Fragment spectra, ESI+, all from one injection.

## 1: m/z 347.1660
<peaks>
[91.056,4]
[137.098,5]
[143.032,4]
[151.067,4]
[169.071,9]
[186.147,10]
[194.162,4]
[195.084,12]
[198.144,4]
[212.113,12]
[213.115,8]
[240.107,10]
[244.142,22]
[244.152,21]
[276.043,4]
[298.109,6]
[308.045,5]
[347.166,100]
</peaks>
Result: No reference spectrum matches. Formula: undetermined. Low-mass fragments fit 91.056 C7H7+. tR 2.4 min.

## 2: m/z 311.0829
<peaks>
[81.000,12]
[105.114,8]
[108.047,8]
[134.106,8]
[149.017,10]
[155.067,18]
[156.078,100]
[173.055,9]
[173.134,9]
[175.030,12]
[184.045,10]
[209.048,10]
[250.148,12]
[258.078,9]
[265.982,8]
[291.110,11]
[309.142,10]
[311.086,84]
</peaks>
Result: Tentatively Sulfadimethoxine, COc1cc(NS(=O)(=O)c2ccc(N)cc2)nc(OC)n1 (C12H14N4O4S, [M+H]+). Class: Benzene and substituted derivatives. Estimated probability 0.56. tR 2.5 min.
Chance of each structure for C12H14N4O4S [M+H]+: 0.56 Sulfadimethoxine, COc1cc(NS(=O)(=O)c2ccc(N)cc2)nc(OC)n1; 0.11 Sulfadoxine, COc1ncnc(NS(=O)(=O)c2ccc(N)cc2)c1OC; 0.06 sulphamoprine, COc1cc(OC)nc(NS(=O)(=O)c2ccc(N)cc2)n1; 0.27 none of these
Annotated peaks: m/z 81.000 CH5O2S+; m/z 149.017 C7H5N2S+; m/z 156.078 C6H10N3O2+; m/z 175.030 C4H7N4O2S+; m/z 184.045 C8H10NO2S+; m/z 311.086 precursor

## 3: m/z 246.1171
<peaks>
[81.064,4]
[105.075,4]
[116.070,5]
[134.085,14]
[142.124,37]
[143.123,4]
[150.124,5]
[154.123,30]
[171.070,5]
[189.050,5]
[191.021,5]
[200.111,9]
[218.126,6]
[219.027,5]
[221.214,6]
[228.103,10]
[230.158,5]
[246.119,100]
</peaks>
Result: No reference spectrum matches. Formula: undetermined. Low-mass fragments fit 150.124 C5H16N3O2+, 116.070 C5H10NO2+. tR 2.5 min.

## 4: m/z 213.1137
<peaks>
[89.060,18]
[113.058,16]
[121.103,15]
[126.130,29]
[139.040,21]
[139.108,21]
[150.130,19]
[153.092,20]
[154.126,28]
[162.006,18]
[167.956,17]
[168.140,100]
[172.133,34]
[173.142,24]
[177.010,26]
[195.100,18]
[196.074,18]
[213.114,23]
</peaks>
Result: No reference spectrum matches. Formula: undetermined. Low-mass fragments fit 150.130 C10H16N+, 121.103 C9H13+, 89.060 C4H9O2+. tR 2.5 min.

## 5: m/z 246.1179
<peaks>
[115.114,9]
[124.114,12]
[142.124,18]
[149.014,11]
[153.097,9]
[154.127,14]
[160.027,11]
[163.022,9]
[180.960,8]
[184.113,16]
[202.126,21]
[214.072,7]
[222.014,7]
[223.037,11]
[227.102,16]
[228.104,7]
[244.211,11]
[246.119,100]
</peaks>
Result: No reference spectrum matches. Formula: undetermined. Low-mass fragments fit 124.114 C8H14N+, 115.114 C7H15O+. tR 2.5 min.

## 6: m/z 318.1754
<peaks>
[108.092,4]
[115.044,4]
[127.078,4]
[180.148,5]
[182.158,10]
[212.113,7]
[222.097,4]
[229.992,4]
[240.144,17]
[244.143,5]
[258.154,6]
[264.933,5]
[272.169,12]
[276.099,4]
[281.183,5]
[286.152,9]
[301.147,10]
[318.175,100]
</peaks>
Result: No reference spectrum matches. Ranked ion formulas (unconfirmed): C15H28NO4S+, score 0.16. Neutral losses: CH4O to 286.152, CH2O2 to 272.169, C2H4O2 to 258.154. tR 2.6 min.

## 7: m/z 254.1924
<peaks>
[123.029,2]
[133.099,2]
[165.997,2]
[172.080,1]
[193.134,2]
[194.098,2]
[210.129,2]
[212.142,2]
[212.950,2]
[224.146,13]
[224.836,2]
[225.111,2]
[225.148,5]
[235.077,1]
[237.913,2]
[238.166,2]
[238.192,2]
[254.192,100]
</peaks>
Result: Best ion formula, uncertain: C18H24N+. A better scan would help confirm this. tR 2.6 min.

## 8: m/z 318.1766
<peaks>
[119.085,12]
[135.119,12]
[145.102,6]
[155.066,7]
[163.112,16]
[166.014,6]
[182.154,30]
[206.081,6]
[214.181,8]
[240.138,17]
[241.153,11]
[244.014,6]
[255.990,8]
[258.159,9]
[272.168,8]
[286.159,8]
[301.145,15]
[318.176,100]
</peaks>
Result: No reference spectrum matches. Formula: undetermined. Low-mass fragments fit 135.119 C10H15+. tR 2.6 min.

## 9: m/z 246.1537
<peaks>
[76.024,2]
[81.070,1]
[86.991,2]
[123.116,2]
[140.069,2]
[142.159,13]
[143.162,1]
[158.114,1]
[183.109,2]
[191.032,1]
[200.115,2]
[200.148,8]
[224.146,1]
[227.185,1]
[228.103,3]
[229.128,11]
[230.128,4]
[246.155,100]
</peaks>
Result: Tentatively 2-octyl-1,3-thiazolidine-4-carboxylic acid, CCCCCCCCC1NC(C(=O)O)CS1 (C12H23NO2S, [M+H]+). A better scan would help confirm this. Estimated probability 0.64. tR 2.7 min.
Chance of each structure for C12H23NO2S [M+H]+: 0.64 2-octyl-1,3-thiazolidine-4-carboxylic acid, CCCCCCCCC1NC(C(=O)O)CS1; 0.36 none of these
Annotated peaks: m/z 81.070 C6H9+; m/z 86.991 C3H3OS+; m/z 142.159 C9H20N+; m/z 200.148 C11H22NS+ loss of CH2O2; m/z 229.128 C12H21O2S+ loss of NH3; m/z 246.155 precursor

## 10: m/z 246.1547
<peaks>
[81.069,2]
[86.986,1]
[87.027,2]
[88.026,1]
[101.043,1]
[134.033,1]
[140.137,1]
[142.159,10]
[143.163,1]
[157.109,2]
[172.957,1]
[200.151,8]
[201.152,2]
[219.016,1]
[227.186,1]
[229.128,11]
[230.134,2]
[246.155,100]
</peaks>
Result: Tentatively 2-octyl-1,3-thiazolidine-4-carboxylic acid, CCCCCCCCC1NC(C(=O)O)CS1 (C12H23NO2S, [M+H]+). Class: Carboxylic acids and derivatives. A better scan would help confirm this. Estimated probability 0.60. tR 2.7 min.
Chance of each structure for C12H23NO2S [M+H]+: 0.60 2-octyl-1,3-thiazolidine-4-carboxylic acid, CCCCCCCCC1NC(C(=O)O)CS1; 0.40 none of these
Annotated peaks: m/z 81.069 C6H9+; m/z 87.027 C4H7S+; m/z 101.043 C5H9S+; m/z 142.159 C9H20N+; m/z 229.128 C12H21O2S+ loss of NH3; m/z 246.155 precursor

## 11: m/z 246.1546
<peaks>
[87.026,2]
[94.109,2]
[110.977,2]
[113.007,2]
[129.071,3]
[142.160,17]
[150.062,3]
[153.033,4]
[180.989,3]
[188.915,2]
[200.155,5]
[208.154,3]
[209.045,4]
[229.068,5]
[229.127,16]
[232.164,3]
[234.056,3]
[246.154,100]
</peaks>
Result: Best ion formula, uncertain: C12H24NO2S+. A better scan would help confirm this. tR 2.7 min.

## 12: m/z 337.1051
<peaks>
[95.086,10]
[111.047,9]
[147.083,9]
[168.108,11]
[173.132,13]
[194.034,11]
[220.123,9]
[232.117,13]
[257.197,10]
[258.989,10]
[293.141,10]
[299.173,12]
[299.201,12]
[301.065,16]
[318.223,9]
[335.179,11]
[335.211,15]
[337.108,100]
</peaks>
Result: Best ion formula, uncertain: C18H18NaO5+. tR 2.8 min.

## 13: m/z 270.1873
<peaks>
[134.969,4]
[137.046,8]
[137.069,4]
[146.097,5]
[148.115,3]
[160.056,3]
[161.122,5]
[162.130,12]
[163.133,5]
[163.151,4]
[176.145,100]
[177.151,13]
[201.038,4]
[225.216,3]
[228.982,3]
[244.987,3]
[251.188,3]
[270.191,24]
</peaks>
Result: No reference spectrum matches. Ranked ion formulas (unconfirmed): C18H24NO+, score 0.79. If right, neutral C18H23NO, [M+H]+. If C18H24NO+: main product ions: 176.145 C12H18N+, 162.130 C11H16N+, 146.097 C10H12N+. tR 2.8 min.

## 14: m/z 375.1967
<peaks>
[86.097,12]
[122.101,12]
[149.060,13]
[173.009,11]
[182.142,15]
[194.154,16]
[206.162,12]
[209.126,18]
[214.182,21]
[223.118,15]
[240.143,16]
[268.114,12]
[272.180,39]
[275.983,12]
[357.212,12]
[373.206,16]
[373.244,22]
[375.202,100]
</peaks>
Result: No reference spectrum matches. Formula: undetermined. Low-mass fragments fit 86.097 C5H12N+. tR 2.8 min.

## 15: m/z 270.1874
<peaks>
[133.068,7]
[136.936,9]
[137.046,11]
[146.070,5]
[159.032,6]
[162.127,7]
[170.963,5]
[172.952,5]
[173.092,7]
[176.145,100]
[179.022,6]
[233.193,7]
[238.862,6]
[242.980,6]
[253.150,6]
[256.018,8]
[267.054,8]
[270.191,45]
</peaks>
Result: Best ion formula, uncertain: C18H24NO+. Estimated probability 0.53. tR 2.8 min.
Annotated peaks: m/z 176.145 C12H18N+ loss of C6H6O

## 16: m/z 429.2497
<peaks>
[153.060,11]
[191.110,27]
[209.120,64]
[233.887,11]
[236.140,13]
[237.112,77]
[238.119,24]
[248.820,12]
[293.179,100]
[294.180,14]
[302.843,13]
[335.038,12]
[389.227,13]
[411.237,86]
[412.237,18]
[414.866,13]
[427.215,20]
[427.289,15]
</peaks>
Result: Ion formula C22H37O8+; adduct and structure open. A better scan would help confirm this. tR 2.9 min.

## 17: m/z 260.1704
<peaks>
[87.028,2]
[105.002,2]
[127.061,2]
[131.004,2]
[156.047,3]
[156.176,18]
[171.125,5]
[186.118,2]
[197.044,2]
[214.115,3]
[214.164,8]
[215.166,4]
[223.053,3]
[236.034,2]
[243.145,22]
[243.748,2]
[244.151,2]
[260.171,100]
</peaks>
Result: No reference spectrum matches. Ranked ion formulas (unconfirmed): C13H26NO2S+, score 0.61. If right, neutral C13H25NO2S, [M+H]+. If C13H26NO2S+: peaks explained: 243.145 C13H23O2S+, 214.164 C12H24NS+, 156.176 C10H22N+, 105.002 C3H5O2S+, 87.028 C4H7S+. Neutral losses: NH3 to 243.145. tR 2.9 min.

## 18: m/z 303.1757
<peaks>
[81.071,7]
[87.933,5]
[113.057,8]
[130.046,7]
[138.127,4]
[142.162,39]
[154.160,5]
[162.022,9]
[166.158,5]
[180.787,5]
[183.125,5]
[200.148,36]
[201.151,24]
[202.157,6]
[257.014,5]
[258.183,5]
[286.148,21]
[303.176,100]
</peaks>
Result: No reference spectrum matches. Formula: undetermined. Low-mass fragments fit 154.160 C10H20N+, 81.071 C6H9+. tR 3.0 min.

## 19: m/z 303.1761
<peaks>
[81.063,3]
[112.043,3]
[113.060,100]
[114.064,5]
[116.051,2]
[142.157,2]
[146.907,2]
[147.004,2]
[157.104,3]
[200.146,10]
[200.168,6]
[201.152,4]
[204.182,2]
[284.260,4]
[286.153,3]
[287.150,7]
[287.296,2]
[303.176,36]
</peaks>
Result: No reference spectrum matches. Ranked ion formulas (unconfirmed): C14H27N2O3S+, score 0.38. tR 3.0 min.

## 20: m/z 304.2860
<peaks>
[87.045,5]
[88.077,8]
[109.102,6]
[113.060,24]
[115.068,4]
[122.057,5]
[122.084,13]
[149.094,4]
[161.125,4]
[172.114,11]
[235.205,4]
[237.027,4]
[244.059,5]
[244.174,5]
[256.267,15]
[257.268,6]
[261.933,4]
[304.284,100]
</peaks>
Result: Best ion formula, uncertain: C17H38NO3+. tR 3.1 min.

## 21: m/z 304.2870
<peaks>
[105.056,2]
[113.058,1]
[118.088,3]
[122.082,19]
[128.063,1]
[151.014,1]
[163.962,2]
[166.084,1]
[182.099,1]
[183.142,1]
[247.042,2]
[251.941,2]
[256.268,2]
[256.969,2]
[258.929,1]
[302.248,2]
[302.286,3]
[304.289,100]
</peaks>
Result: Best ion formula, uncertain: C17H38NO3+. A better scan would help confirm this. Estimated probability 0.88. tR 3.1 min.
Annotated peaks: m/z 105.056 C4H9O3+; m/z 118.088 C5H12NO2+; m/z 122.082 C4H12NO3+; m/z 304.289 precursor

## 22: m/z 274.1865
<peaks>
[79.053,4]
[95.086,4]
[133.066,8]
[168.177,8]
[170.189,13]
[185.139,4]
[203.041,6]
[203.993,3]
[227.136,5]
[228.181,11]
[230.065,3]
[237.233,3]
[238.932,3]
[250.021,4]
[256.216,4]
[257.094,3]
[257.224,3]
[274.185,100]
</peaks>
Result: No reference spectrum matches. Formula: undetermined. Neutral losses: CH2O2 to 228.181. Low-mass fragments fit 168.177 C11H22N+, 95.086 C7H11+. tR 3.1 min.

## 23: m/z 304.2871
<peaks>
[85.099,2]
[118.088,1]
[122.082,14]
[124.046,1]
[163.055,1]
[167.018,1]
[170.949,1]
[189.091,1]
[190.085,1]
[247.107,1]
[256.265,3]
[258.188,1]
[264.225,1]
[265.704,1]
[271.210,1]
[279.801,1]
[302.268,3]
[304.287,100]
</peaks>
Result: Best ion formula, uncertain: C17H38NO3+. A better scan would help confirm this. Estimated probability 0.88. tR 3.1 min.
Annotated peaks: m/z 118.088 C5H12NO2+; m/z 122.082 C4H12NO3+; m/z 256.265 C16H34NO+ loss of CH4O2; m/z 304.287 precursor

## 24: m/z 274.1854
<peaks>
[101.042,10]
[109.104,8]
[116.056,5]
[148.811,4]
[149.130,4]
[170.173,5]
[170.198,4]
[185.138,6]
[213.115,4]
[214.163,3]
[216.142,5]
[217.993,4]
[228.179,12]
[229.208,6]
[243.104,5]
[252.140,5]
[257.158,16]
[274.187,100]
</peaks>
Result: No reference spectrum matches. Ranked ion formulas (unconfirmed): C14H28NO2S+, score 0.40. tR 3.1 min.

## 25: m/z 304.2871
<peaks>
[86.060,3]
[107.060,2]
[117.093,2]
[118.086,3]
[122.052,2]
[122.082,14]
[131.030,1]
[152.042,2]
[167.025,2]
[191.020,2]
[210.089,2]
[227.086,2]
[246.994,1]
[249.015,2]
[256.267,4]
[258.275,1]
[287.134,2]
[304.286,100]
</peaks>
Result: Best ion formula, uncertain: C17H38NO3+. A better scan would help confirm this. Estimated probability 0.88. tR 3.1 min.
Annotated peaks: m/z 86.060 C4H8NO+; m/z 117.093 C6H13O2+; m/z 118.086 C5H12NO2+; m/z 122.082 C4H12NO3+; m/z 256.267 C16H34NO+ loss of CH4O2; m/z 304.286 precursor

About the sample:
Species: Mus musculus
Instrument: Bruker impact HD (Q-TOF)
Time: embryonic day 17.5
Material: maternal brain
Title: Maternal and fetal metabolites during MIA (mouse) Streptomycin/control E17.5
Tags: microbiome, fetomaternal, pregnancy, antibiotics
